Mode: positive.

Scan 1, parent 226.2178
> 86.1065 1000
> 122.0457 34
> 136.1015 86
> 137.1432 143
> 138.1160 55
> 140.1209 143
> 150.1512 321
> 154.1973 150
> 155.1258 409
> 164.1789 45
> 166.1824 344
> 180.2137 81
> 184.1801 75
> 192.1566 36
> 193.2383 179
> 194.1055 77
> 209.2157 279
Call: Best ion formula, uncertain: C14H28NO+. A better scan would help confirm this. Much of the strong signal is not assigned to this ion. Retention time: 28.6 min.

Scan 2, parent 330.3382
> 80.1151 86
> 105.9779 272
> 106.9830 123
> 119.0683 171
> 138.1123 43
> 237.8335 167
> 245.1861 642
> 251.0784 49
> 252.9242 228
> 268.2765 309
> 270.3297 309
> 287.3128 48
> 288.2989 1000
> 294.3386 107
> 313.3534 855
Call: Composition C20H44NO2+; not identified further. Much of the strong signal is not assigned to this ion. Retention time: 28.6 min.

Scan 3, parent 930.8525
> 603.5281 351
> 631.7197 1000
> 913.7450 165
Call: Composition C59H112NO6+; not identified further. Retention time: 28.7 min.

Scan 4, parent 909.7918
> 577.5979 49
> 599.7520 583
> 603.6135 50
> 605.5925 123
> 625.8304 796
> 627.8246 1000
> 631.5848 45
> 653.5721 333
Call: Composition C57H106NaO6+; not identified further. A better scan would help confirm this. Retention time: 28.7 min.

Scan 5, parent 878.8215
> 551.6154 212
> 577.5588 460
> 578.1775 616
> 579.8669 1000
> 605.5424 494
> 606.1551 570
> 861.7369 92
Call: Best ion formula, uncertain: C55H108NO6+. Much of the strong signal is not assigned to this ion. Retention time: 28.7 min.

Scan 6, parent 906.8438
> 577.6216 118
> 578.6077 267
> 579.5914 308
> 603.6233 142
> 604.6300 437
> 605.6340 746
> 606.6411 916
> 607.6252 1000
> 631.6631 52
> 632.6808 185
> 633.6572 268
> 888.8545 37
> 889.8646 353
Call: Composition C57H110NO6+; not identified further. The selected precursor is its M+2 isotope peak. Retention time: 28.7 min.

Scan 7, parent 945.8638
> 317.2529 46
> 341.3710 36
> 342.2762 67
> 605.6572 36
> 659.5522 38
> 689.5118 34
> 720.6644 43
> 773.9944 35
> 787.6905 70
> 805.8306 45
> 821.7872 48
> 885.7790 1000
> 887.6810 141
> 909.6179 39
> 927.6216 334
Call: Best ion formula, uncertain: C59H113N2O6+. Another ion of the same compound would help confirm this. Retention time: 28.7 min.

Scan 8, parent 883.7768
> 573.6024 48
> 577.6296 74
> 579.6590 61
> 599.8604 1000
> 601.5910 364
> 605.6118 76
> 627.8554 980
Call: Composition C55H104NaO6+; not identified further. A better scan would help confirm this. Much of the strong signal is not assigned to this ion. Retention time: 28.7 min.

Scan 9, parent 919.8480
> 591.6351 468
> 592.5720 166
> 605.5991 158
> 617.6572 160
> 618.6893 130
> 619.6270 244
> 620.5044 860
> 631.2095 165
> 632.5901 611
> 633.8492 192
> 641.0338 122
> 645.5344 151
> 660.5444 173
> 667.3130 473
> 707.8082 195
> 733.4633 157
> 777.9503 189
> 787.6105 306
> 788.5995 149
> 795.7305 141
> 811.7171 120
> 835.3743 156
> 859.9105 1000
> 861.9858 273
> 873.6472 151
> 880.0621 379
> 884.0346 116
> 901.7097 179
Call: Best ion formula, uncertain: C57H111N2O6+. Another ion of the same compound would help confirm this. Retention time: 28.7 min.

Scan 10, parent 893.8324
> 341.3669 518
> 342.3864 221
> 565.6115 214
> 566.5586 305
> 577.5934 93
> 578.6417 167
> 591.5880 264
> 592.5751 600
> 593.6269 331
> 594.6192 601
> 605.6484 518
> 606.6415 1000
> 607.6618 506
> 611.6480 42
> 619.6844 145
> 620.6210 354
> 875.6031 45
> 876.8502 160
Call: Best ion formula, uncertain: C55H109N2O6+. Another ion of the same compound would help confirm this. Retention time: 28.8 min.

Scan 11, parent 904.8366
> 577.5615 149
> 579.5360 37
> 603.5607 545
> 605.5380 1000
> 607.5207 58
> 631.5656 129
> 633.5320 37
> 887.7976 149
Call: Composition C57H110NO6+; not identified further. Retention time: 28.8 min.

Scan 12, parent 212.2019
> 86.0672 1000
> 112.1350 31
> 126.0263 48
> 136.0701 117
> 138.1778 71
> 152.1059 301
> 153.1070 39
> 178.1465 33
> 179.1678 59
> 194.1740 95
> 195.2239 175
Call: Best ion formula, uncertain: C13H26NO+. Much of the strong signal is not assigned to this ion. Retention time: 28.8 min.

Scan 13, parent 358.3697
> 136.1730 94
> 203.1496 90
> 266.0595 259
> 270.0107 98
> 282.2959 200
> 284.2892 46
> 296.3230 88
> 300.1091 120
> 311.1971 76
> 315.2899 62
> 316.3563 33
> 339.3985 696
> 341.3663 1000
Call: Composition C22H48NO2+; not identified further. Retention time: 28.8 min.

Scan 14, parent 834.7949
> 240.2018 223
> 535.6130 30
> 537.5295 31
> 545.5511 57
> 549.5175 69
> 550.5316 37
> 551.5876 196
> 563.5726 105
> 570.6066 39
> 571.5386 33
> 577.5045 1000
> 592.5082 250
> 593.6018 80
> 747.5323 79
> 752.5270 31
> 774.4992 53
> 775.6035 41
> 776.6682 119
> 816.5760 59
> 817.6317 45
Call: Best ion formula, uncertain: C53H104NO5+. Retention time: 28.9 min.

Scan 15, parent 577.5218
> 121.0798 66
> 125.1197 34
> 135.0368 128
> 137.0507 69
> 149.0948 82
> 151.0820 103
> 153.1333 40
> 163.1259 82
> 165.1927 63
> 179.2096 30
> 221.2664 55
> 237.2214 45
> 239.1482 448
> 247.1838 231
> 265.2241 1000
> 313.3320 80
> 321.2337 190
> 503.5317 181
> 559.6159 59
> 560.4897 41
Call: Best ion formula, uncertain: C37H69O4+. A better scan would help confirm this. Much of the strong signal is not assigned to this ion. Retention time: 28.9 min.

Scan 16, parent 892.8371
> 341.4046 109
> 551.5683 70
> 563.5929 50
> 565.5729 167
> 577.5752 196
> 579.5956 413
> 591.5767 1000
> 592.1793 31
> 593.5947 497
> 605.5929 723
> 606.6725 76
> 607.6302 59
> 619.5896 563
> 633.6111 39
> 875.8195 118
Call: Best ion formula, uncertain: C56H110NO6+. Retention time: 28.9 min.

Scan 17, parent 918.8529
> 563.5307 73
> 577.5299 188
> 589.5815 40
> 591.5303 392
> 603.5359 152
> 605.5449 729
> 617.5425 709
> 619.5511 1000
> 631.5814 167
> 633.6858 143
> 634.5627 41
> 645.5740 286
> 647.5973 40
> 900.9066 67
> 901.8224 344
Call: Composition C58H112NO6+; not identified further. Retention time: 28.9 min.

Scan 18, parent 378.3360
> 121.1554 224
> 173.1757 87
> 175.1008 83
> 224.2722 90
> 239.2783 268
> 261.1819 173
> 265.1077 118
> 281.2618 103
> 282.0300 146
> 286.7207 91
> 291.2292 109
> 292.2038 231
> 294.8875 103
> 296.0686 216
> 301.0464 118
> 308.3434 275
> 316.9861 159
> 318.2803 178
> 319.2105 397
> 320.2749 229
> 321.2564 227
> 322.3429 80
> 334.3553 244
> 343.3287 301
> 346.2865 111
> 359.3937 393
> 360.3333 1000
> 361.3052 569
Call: Best ion formula, uncertain: C22H45NNaO2+. Another ion of the same compound would help confirm this. Much of the strong signal is not assigned to this ion. Retention time: 28.9 min.

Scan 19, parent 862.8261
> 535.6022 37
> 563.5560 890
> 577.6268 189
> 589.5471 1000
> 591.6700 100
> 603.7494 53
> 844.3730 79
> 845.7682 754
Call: Best ion formula, uncertain: C55H108NO5+. Retention time: 29.0 min.

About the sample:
Source: Homo sapiens
Mass spectrometer: LTQ Orbitrap Velos
Study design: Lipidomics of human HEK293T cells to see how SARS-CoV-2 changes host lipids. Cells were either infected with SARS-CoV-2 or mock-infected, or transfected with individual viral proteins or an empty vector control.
Treatment: viral protein NSP8 plasmid
Strain: HEK293T
Time: 48 h
Material: cells
Study: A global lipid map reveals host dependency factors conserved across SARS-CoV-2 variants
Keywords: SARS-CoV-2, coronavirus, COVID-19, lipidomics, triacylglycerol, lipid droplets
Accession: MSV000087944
